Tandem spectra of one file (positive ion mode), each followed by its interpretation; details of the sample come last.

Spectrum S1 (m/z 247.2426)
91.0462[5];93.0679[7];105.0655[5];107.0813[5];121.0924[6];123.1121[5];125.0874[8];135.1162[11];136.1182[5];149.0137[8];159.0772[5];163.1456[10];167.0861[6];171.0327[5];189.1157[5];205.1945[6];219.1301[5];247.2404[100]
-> Ion formula probably C18H31+. Eluted at 516 s.

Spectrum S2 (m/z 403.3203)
93.0671[7];109.0973[8];121.1006[14] "C9H13+";135.1151[12] "C10H15+";147.1105[8];149.1322[16] "C11H17+";163.1516[8];175.1467[12] "C13H19+";262.1528[6];275.2008[9];303.2297[6] "C20H31O2+";339.2696[6];362.2381[7];385.3070[100] "C26H41O2+ (loss of H2O)";386.3148[19] "C26H42O2+•";401.3416[9];401.3767[11];403.3217[6] "C26H43O3+ precursor"
-> Ion formula probably C26H43O3+. Eluted at 525 s.

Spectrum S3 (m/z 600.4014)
86.0914[6];104.1053[24];124.9974[10];133.1018[8];163.9674[4];184.0741[99] "C12H10NO+";185.0771[10];371.3019[4];372.7012[5];417.3426[7];472.0674[4];521.3203[4];555.3480[7];597.3689[10];598.3806[12];600.4012[100] "C32H59NO7P+ precursor"
-> Tentatively the lipid LPC 24:4 (C32H58NO7P, [M+H]+). A better scan would help confirm this. Eluted at 525 s.

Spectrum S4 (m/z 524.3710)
86.0936[5];88.0362[8];104.1048[24];106.0495[11] "C3H8NO3+";155.0100[4] "C3H8O5P+";173.0195[4] "C3H10O6P+";184.0726[64] "C5H15NO4P+";185.0747[5];187.1158[4];341.3062[34] "C24H39N+•";342.3120[6];360.2430[5];421.2643[5];506.3642[4];508.3028[13];522.2852[3];522.3463[5];524.3704[100] "C26H55NO7P+ precursor"
-> Ion formula C26H55NO7P+; adduct and structure open. Class: Glycerophospholipids. A better scan would help confirm this. Eluted at 525 s.

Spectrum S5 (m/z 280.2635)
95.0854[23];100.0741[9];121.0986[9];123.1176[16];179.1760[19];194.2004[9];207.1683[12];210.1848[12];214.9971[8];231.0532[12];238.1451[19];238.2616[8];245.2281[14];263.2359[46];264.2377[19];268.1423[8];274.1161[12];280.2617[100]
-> Tentatively the lipid FA 18:2 amide (C18H33NO, [M+H]+). Eluted at 540 s.

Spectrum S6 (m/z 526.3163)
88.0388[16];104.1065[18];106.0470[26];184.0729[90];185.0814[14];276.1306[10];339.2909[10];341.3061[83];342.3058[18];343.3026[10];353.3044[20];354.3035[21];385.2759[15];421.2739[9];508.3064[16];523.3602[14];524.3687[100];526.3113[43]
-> Ion formula probably C24H49NO9P+. A better scan would help confirm this. Eluted at 541 s.

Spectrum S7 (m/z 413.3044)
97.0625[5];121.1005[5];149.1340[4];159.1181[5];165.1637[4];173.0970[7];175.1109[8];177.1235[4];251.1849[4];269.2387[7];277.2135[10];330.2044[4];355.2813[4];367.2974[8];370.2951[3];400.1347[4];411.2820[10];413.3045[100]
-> Ion formula C27H41O3+; adduct and structure open. A better scan would help confirm this. Eluted at 541 s.

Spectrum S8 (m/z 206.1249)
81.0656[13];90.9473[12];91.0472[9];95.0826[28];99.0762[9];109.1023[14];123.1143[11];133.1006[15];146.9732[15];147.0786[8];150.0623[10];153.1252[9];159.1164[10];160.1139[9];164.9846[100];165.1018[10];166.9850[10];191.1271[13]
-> No annotation. Eluted at 544 s.

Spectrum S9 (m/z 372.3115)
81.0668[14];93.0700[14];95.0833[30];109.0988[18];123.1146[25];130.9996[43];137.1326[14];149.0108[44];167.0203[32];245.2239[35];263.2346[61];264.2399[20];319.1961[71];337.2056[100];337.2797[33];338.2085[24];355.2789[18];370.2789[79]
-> Ion formula probably C21H42NO4+. A better scan would help confirm this. Some main peaks are unassigned, so the spectrum may be mixed. Eluted at 552 s.

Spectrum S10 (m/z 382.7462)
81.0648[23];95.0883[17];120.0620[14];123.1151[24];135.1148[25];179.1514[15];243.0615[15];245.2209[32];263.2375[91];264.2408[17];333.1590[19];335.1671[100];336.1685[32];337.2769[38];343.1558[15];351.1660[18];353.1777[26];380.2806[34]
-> Unknown. Eluted at 556 s.

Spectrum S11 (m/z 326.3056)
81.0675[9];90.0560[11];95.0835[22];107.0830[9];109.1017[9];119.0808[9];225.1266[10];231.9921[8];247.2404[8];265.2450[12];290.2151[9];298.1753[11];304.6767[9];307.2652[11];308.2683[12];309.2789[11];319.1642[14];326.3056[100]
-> Ion formula probably C20H40NO2+. Eluted at 559 s.

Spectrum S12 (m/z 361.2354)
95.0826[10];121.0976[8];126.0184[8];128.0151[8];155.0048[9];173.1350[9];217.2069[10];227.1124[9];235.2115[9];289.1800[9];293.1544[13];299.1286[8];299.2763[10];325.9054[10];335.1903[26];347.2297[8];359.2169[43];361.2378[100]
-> Unassigned. Eluted at 560 s.

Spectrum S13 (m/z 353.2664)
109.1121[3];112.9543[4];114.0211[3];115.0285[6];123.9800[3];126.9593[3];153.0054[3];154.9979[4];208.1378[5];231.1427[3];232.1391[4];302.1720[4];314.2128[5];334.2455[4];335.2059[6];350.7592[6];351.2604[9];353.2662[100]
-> Ion formula C19H38NaO4+; adduct and structure open. Another ion of the same compound would help confirm this. Eluted at 570 s.

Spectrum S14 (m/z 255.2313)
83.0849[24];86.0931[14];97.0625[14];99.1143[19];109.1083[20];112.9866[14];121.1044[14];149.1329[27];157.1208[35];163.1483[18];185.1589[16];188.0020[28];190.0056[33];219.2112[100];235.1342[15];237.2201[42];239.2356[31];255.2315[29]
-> Ion formula C16H31O2+; adduct and structure open. A better scan would help confirm this. Some main peaks are unassigned, so the spectrum may be mixed. Eluted at 577 s.

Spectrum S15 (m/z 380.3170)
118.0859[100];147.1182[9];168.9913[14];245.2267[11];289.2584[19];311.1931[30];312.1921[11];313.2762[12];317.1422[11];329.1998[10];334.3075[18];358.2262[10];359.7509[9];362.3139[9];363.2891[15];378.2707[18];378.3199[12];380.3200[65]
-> Losses from the precursor: NH3 to 363.2891. Fragments with one fitting formula: 118.0859 C5H12NO2+. Eluted at 577 s.

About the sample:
Organism: Mus musculus
MS platform: maXis
Extract: ethanol-water (9:1)
Treatment: high-fat diet
Material: feces
Health: NASH, obesity, no IgA
Method: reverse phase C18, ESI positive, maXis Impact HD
Time: 6 months
Genotype: Iga knockout
Strain: C57Bl/6
Antibiotics: none
Data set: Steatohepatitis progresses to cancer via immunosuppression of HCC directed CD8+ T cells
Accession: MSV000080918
